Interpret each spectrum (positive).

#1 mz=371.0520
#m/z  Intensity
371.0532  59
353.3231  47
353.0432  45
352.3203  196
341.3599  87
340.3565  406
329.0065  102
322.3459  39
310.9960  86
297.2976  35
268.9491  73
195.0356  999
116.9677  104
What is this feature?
Reads as metal adduct ion. A better scan would help confirm this. Retention time: 31.0 min.

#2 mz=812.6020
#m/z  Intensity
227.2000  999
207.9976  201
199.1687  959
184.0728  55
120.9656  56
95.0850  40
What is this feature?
Likely CCCCCCCCCCCC(=O)OCCOCCOCCOCCOCCOCCOCCOCCOCCOCCOC(=O)CCCCCCCCC or a close isomer (C42H82O13, [M+NH4]+). Retention time: 29.7 min.
Peak assignments: 95.0850 C7H11+; 199.1687 C12H23O2+; 227.2000 C14H27O2+

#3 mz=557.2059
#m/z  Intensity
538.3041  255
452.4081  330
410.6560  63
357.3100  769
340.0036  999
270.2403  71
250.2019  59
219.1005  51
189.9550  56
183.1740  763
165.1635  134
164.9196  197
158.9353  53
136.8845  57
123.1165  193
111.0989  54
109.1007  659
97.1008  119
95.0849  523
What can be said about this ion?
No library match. No formula scored well. Small ions: 165.1635 C12H21+, 123.1165 C9H15+, 109.1007 C8H13+, 97.1008 C7H13+, 95.0849 C7H11+. Retention time: 31.8 min.

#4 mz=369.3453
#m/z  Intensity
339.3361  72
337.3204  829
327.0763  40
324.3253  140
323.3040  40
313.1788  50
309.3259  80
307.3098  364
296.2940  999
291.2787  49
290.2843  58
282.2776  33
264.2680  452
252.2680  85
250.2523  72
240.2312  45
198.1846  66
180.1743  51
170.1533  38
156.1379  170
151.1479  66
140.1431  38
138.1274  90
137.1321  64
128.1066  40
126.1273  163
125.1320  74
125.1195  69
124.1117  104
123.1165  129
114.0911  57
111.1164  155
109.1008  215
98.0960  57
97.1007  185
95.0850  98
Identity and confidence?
Likely formula C22H44N2O2 ([M+H]+, ion C22H45N2O2+). Retention time: 31.1 min.
Peak assignments: 95.0850 C7H11+; 97.1007 C7H13+; 98.0960 C6H12N+; 109.1008 C8H13+; 111.1164 C8H15+; 114.0911 C6H12NO+; 123.1165 C9H15+; 124.1117 C8H14N+; 125.1320 C9H17+; 126.1273 C8H16N+; 137.1321 C10H17+; 138.1274 C9H16N+; 151.1479 C11H19+; 156.1379 C9H18NO+; 180.1743 C12H22N+; 198.1846 C12H24NO+; 240.2312 C15H30NO+; 250.2523 C17H32N+; 252.2680 C17H34N+; 264.2680 C18H34N+; 290.2843 C20H36N+ (loss of C2H9NO2); 291.2787 C19H35N2+ (loss of C3H10O2); 296.2940 C19H38NO+ (loss of C3H7NO); 307.3098 C20H39N2+ (loss of C2H6O2); 309.3259 C20H41N2+ (loss of C2H4O2); 324.3253 C21H42NO+ (loss of CH3NO); 337.3204 C21H41N2O+ (loss of CH4O); 339.3361 C21H43N2O+ (loss of CH2O)

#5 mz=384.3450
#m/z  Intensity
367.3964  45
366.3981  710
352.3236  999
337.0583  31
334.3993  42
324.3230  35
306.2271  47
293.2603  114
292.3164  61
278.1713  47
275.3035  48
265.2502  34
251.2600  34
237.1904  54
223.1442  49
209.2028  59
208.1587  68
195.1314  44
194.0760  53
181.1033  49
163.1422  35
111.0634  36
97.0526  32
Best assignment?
Tentative composition C23H46NO3+. Retention time: 30.3 min.

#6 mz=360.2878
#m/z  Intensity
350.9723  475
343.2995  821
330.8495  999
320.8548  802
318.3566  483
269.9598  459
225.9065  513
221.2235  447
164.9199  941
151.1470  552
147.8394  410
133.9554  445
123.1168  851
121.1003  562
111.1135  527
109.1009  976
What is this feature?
Tentative composition C23H38NO2+. Retention time: 31.3 min.

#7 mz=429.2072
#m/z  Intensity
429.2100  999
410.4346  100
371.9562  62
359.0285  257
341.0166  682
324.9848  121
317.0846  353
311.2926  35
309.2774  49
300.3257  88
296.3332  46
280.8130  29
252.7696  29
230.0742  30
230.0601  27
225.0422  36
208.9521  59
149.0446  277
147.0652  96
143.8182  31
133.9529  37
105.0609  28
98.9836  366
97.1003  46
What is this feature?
Reads as siloxane background ion. Retention time: 31.2 min.

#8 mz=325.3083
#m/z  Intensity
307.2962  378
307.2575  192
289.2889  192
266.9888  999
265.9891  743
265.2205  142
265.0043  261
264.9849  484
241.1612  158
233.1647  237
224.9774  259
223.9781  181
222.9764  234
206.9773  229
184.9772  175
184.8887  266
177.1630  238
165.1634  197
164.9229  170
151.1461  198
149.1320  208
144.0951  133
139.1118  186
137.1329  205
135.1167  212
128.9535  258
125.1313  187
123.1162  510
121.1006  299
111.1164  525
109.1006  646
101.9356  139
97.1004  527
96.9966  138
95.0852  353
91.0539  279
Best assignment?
Likely formula C21H40O2 ([M+H]+, ion C21H41O2+). Retention time: 30.4 min.

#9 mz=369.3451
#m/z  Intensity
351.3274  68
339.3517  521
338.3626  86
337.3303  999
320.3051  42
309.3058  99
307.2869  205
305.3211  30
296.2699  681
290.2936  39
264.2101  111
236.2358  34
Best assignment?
Tentative composition C22H45N2O2+. A better scan would help confirm this. Retention time: 30.2 min.

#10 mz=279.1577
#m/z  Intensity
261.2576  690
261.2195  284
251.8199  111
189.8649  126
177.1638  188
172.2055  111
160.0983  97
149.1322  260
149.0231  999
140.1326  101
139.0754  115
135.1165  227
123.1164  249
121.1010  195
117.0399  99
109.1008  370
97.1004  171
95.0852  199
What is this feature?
Likely formula C16H22O4 ([M+H]+, ion C16H23O4+). Retention time: 31.7 min.
Peak assignments: 95.0852 C7H11+; 97.1004 C7H13+; 109.1008 C8H13+; 121.1010 C9H13+; 123.1164 C9H15+; 135.1165 C10H15+; 139.0754 C8H11O2+; 149.0231 C8H5O3+; 149.1322 C11H17+; 177.1638 C13H21+

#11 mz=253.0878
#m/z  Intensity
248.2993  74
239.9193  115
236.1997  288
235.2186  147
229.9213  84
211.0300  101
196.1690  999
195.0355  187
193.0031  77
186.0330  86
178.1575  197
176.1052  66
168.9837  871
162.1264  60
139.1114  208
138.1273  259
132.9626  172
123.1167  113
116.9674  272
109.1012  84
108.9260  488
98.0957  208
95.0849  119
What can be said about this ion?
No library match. No formula scored well. Small ions: 139.1114 C9H15O+, 123.1167 C9H15+, 109.1012 C8H13+, 95.0849 C7H11+. Retention time: 31.0 min.

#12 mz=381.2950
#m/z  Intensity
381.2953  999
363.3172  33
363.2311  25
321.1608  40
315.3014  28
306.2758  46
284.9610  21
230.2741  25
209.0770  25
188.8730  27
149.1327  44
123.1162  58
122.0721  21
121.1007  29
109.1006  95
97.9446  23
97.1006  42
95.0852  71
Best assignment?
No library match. No formula scored well. Small ions: 149.1327 C11H17+, 123.1162 C9H15+, 121.1007 C9H13+, 109.1006 C8H13+, 97.1006 C7H13+, 95.0852 C7H11+. Retention time: 31.8 min.

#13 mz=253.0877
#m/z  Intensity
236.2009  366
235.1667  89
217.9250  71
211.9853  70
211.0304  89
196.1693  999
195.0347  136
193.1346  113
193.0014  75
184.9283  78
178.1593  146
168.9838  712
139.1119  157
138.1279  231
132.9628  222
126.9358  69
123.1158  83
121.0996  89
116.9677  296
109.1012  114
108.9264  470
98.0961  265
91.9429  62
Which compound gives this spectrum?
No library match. No formula scored well. Small ions: 139.1119 C9H15O+, 123.1158 C9H15+, 109.1012 C8H13+. Retention time: 29.7 min.

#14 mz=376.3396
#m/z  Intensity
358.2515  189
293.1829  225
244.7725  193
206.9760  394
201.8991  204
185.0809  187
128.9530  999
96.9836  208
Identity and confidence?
Tentative composition C21H46NO4+. A better scan would help confirm this. Retention time: 30.8 min.

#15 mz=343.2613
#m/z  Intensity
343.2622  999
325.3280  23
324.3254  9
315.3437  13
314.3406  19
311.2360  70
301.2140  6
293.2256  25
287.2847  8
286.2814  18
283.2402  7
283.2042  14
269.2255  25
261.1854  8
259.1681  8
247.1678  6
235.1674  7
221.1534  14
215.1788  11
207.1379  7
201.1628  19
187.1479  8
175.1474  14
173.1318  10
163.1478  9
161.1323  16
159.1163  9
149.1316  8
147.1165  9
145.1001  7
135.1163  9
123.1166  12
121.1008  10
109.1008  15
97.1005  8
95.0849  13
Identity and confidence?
Tentatively the lipid FA 22:6 methyl ester (C23H34O2, [M+H]+). Retention time: 31.2 min.
Peak assignments: 95.0849 C7H11+; 97.1005 C7H13+; 109.1008 C8H13+; 121.1008 C9H13+; 123.1166 C9H15+; 135.1163 C10H15+; 145.1001 C11H13+; 147.1165 C11H15+; 149.1316 C11H17+; 159.1163 C12H15+; 161.1323 C12H17+; 163.1478 C12H19+; 173.1318 C13H17+; 175.1474 C13H19+; 187.1479 C14H19+; 201.1628 C15H21+; 207.1379 C13H19O2+; 215.1788 C16H23+; 221.1534 C14H21O2+; 235.1674 C15H23O2+; 247.1678 C16H23O2+ (loss of C7H12); 259.1681 C17H23O2+ (loss of C6H12); 261.1854 C17H25O2+ (loss of C6H10); 269.2255 C20H29+ (loss of C3H6O2); 283.2042 C20H27O+ (loss of C3H8O); 283.2402 C21H31+ (loss of C2H4O2); 293.2256 C22H29+ (loss of CH6O2); 301.2140 C20H29O2+ (loss of C3H6); 311.2360 C22H31O+ (loss of CH4O); 343.2622 C23H35O2+ (precursor)

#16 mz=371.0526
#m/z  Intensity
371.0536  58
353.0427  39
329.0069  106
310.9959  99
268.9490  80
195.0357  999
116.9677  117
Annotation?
Reads as metal adduct ion. A better scan would help confirm this. Retention time: 29.7 min.

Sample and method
Sample origin: Homo sapiens
Acquired on: LTQ Orbitrap Velos
Time: 0 hours
Material: Calu-3 2B4 cells
Treatment: MERS-CoV delta35 mutant infection
Method: lipidomics, positive mode
Data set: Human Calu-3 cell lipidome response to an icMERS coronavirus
